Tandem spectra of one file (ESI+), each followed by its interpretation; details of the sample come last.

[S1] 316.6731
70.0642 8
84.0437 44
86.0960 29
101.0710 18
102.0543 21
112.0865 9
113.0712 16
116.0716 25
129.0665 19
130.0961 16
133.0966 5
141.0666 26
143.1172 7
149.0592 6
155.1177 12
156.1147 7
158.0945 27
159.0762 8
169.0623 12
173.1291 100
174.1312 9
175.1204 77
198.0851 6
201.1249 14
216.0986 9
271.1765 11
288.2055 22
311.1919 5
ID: Low-mass fragments fit 116.0716 C5H10NO2+, 113.0712 C5H9N2O+, 102.0543 C4H8NO2+, 101.0710 C4H9N2O+, 86.0960 C5H12N+, 70.0642 C4H8N+. Often a marker: 86.0960 (leucine or isoleucine immonium); isomers are possible. Retention time: 0.4 min.

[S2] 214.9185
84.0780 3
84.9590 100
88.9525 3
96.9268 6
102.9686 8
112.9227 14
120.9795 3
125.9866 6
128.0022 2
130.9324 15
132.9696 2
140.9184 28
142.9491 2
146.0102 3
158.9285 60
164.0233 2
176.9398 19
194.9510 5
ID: Reads as inorganic or metal-containing ion. Retention time: 0.2 min.

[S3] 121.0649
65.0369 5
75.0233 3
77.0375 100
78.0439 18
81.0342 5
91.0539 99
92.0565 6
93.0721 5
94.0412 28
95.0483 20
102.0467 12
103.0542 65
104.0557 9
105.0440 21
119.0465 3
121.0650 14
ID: The ion is C8H9O+. Retention time: 0.3 min.
Peak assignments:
m/z 121.0650 precursor
m/z 103.0542 C8H7+ (loss of H2O)
m/z 102.0467 C8H6+•
m/z 95.0483 C6H7O+ (loss of C2H2)
m/z 94.0412 C6H6O+•
m/z 91.0539 C7H7+ (loss of CH2O)
m/z 81.0342 C5H5O+ (loss of C3H4)

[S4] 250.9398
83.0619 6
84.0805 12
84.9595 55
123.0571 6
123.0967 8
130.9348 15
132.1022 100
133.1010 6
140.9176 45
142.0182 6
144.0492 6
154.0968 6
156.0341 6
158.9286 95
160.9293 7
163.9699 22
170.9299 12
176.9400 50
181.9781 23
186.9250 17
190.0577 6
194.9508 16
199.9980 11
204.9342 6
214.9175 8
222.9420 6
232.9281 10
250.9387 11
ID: Reads as inorganic or metal-containing ion. Retention time: 0.2 min.

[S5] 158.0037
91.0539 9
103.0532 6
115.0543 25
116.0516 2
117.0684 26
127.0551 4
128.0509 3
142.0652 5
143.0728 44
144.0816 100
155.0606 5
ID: No annotation. Retention time: 1.2 min.

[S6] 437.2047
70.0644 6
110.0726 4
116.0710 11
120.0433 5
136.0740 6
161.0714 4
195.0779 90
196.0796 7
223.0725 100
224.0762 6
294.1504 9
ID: Best ion formula, uncertain: C20H29N4O7+. Retention time: 2.5 min.
Peak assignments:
m/z 294.1504 C19H20NO2+
m/z 223.0725 C10H11N2O4+
m/z 195.0779 C9H11N2O3+
m/z 161.0714 C9H9N2O+
m/z 116.0710 C5H10NO2+
m/z 70.0644 C4H8N+

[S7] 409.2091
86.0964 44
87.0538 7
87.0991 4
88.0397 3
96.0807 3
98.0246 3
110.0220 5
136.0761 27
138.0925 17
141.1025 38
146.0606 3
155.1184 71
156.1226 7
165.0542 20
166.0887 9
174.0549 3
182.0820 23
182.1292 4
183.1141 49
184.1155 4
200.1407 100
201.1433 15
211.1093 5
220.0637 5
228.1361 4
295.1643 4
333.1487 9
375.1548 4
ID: Tentatively Asn-Leu-Tyr, CC(C)CC(NC(=O)C(N)CC(N)=O)C(=O)NC(Cc1ccc(O)cc1)C(=O)O or a related isomer (C19H28N4O6, [M+H]+). Class: Polypeptides. Retention time: 2.4 min.
Peak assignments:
m/z 295.1643 C15H23N2O4+
m/z 211.1093 C10H15N2O3+
m/z 200.1407 C9H18N3O2+
m/z 183.1141 C9H15N2O2+
m/z 182.0820 C9H12NO3+
m/z 165.0542 C9H9O3+
m/z 155.1184 C8H15N2O+
m/z 141.1025 C7H13N2O+
m/z 138.0925 C8H12NO+
m/z 136.0761 C8H10NO+
m/z 86.0964 C5H12N+
Ranked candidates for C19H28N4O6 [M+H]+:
0.42 Asn-Leu-Tyr, CC(C)CC(NC(=O)C(N)CC(N)=O)C(=O)NC(Cc1ccc(O)cc1)C(=O)O
0.10 Asn-Ile-Tyr, CCC(C)C(NC(=O)C(N)CC(N)=O)C(=O)NC(Cc1ccc(O)cc1)C(=O)O
0.48 not listed

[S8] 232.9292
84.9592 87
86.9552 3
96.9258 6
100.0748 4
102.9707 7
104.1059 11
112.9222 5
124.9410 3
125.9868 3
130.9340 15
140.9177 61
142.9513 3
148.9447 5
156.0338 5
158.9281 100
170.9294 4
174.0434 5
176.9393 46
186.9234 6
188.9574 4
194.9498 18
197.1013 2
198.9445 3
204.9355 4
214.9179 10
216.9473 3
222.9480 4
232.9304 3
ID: Reads as inorganic or metal-containing ion. Retention time: 0.2 min.

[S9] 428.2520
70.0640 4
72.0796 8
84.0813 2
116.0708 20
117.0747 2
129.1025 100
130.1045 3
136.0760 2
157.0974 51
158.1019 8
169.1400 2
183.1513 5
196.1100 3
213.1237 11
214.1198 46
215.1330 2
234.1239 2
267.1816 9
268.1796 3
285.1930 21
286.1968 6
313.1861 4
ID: Tentatively CC(C)C(NC(=O)CN)C(=O)NCC(=O)NC(C(=O)N1CCCC1C(=O)O)C(C)C or a related isomer (C19H33N5O6, [M+H]+). Retention time: 2.6 min.
Peak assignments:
m/z 313.1861 C14H25N4O4+
m/z 285.1930 C13H25N4O3+
m/z 214.1198 C9H16N3O3+
m/z 213.1237 C10H17N2O3+
m/z 157.0974 C7H13N2O2+
m/z 129.1025 C6H13N2O+
m/z 116.0708 C5H10NO2+
Ranked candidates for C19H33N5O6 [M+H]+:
0.60 CC(C)C(NC(=O)CN)C(=O)NCC(=O)NC(C(=O)N1CCCC1C(=O)O)C(C)C
0.40 not listed

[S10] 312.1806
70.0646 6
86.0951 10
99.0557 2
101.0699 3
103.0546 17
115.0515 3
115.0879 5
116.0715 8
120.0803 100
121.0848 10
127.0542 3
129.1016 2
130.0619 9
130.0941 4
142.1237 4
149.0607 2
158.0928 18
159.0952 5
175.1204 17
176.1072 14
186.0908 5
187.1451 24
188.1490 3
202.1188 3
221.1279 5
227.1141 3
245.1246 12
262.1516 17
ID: Low-mass fragments fit 116.0715 C5H10NO2+, 115.0879 C5H11N2O+, 103.0546 C8H7+, 70.0646 C4H8N+. Retention time: 2.6 min.

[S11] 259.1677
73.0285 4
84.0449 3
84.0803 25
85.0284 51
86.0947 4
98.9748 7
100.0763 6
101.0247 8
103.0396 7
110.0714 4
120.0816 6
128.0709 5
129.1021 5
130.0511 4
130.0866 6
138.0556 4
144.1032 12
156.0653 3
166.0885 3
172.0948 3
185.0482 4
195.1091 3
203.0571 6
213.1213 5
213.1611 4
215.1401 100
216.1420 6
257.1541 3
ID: C12H23N2O4+; most likely C12H22N2O4 as [M+H]+. No structure assigned. This scan alone may not settle the call. Retention time: 0.3 min.
Peak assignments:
m/z 215.1401 C10H19N2O3+ (loss of C2H4O)
m/z 144.1032 C7H14NO2+
m/z 138.0556 C7H8NO2+
m/z 130.0866 C6H12NO2+
m/z 129.1021 C6H13N2O+
m/z 128.0709 C6H10NO2+
m/z 120.0816 C8H10N+
m/z 103.0396 C4H7O3+
m/z 101.0247 C4H5O3+
m/z 100.0763 C5H10NO+
m/z 85.0284 C4H5O2+
m/z 84.0803 C5H10N+

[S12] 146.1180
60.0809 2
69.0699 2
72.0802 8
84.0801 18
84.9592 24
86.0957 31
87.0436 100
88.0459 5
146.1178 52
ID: Tentatively Acetylcholine, CC(=O)OCC[N+](C)(C)C (C7H16NO2, [M]+). Retention time: 0.2 min.
Peak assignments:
m/z 146.1178 precursor
m/z 87.0436 C4H7O2+ (loss of C3H9N)
m/z 86.0957 C5H12N+ (loss of C2H4O2)
m/z 84.0801 C5H10N+ (loss of C2H6O2)
m/z 72.0802 C4H10N+ (loss of C3H6O2)
Ranked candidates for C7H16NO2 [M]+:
0.56 Acetylcholine, CC(=O)OCC[N+](C)(C)C
0.09 Deoxycarnitine, C[N+](C)(C)CCCC(=O)O
0.35 not listed

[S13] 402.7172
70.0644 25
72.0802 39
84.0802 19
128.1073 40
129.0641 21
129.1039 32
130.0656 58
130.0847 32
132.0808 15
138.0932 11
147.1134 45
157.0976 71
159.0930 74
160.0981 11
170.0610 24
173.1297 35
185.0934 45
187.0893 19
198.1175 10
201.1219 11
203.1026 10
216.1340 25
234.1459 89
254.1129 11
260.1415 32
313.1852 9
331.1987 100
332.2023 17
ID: Low-mass fragments fit 132.0808 C9H10N+, 130.0656 C9H8N+, 84.0802 C5H10N+, 72.0802 C4H10N+, 70.0644 C4H8N+. Often a marker: 130.0656 (indole methylene), 84.0802 (lysine or pipecolate immonium), 70.0644 (proline immonium); isomers are possible. Retention time: 2.6 min.

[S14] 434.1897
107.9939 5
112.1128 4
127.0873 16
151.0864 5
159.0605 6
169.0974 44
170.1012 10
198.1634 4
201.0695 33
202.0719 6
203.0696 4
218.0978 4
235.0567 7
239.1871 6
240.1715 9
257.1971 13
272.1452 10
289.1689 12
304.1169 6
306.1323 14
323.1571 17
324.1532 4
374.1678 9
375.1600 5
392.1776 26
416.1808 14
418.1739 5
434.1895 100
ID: C17H32N5O4S2+; most likely C17H31N5O4S2 as [M+H]+. No structure assigned. This scan alone may not settle the call. Retention time: 0.4 min.
Peak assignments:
m/z 434.1895 precursor
m/z 418.1739 C17H30N4O4S2+•
m/z 416.1808 C17H30N5O3S2+ (loss of H2O)
m/z 392.1776 C15H30N5O3S2+ (loss of C2H2O)
m/z 374.1678 C15H28N5O2S2+ (loss of C2H4O2)
m/z 324.1532 C11H26N5O2S2+
m/z 323.1571 C12H27N4O2S2+
m/z 306.1323 C12H24N3O2S2+
m/z 289.1689 C12H25N4O2S+
m/z 257.1971 C12H25N4O2+
m/z 240.1715 C12H22N3O2+
m/z 239.1871 C12H23N4O+
m/z 169.0974 C8H13N2O2+
m/z 151.0864 C8H11N2O+
m/z 127.0873 C6H11N2O+
m/z 112.1128 C7H14N+
m/z 107.9939 C2H6NS2+

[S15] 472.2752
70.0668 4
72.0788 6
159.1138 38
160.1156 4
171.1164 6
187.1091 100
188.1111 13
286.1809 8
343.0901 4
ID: Best ion formula, uncertain: C21H38N5O7+. Retention time: 2.4 min.
Peak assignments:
m/z 286.1809 C18H24NO2+
m/z 187.1091 C8H15N2O3+
m/z 171.1164 C13H15+
m/z 159.1138 C7H15N2O2+

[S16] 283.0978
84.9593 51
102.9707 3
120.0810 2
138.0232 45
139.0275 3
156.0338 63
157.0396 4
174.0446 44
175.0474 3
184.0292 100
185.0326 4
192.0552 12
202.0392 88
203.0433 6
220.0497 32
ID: Likely calcium adduct ion: CaC11H19N2O4+. Retention time: 0.5 min.

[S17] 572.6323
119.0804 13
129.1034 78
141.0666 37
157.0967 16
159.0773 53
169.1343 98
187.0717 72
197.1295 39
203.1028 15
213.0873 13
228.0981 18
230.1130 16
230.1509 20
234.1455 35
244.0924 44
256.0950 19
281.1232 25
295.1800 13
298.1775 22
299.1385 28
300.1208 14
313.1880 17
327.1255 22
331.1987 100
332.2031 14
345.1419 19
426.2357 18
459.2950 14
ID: Low-mass fragments fit 129.1034 C6H13N2O+. Retention time: 2.5 min.

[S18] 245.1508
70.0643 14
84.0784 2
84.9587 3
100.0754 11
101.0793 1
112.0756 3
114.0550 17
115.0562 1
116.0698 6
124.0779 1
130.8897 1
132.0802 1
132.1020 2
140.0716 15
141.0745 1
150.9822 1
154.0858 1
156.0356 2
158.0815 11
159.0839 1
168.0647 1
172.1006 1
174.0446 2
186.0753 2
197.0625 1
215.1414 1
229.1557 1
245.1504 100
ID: C11H21N2O4+; most likely C11H21N2O4 as [M]+. No structure assigned. Retention time: 0.2 min.
Peak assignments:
m/z 245.1504 precursor
m/z 186.0753 C8H12NO4+ (loss of C3H9N)
m/z 168.0647 C8H10NO3+ (loss of C3H11NO)
m/z 158.0815 C7H12NO3+ (loss of C4H9NO)
m/z 154.0858 C8H12NO2+ (loss of C3H9NO2)
m/z 140.0716 C7H10NO2+
m/z 132.1020 C6H14NO2+
m/z 132.0802 C9H10N+
m/z 116.0698 C5H10NO2+
m/z 114.0550 C5H8NO2+
m/z 112.0756 C6H10NO+
m/z 100.0754 C5H10NO+
m/z 70.0643 C4H8N+
Ranked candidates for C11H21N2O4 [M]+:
0.18 C[N+](C)(C)C(CO)C(=O)N1CCCC1C(=O)O (in silico)
0.82 not listed

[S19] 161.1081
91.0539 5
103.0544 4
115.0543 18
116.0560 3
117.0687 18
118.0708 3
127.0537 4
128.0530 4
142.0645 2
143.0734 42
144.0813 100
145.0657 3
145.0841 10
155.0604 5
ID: [M+H]+ of C10H12N2, probably Tryptamine, NCCc1c[nH]c2ccccc12. Retention time: 1.1 min.
Peak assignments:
m/z 144.0813 C10H10N+ (loss of NH3)
m/z 143.0734 C10H9N+•
m/z 115.0543 C9H7+ (loss of CH6N2)
m/z 103.0544 C8H7+ (loss of C2H6N2)
m/z 91.0539 C7H7+ (loss of C3H6N2)
Ranked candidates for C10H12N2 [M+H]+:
0.83 Tryptamine, NCCc1c[nH]c2ccccc12
0.17 not listed

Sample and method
Source: Acinonyx jubatus
Mass spectrometer: maXis
Preparation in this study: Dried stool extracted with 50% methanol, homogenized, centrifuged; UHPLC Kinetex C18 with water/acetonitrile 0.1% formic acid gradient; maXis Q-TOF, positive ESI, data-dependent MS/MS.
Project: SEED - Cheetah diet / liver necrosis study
Tags: cheetah, liver, diet, food, fecal
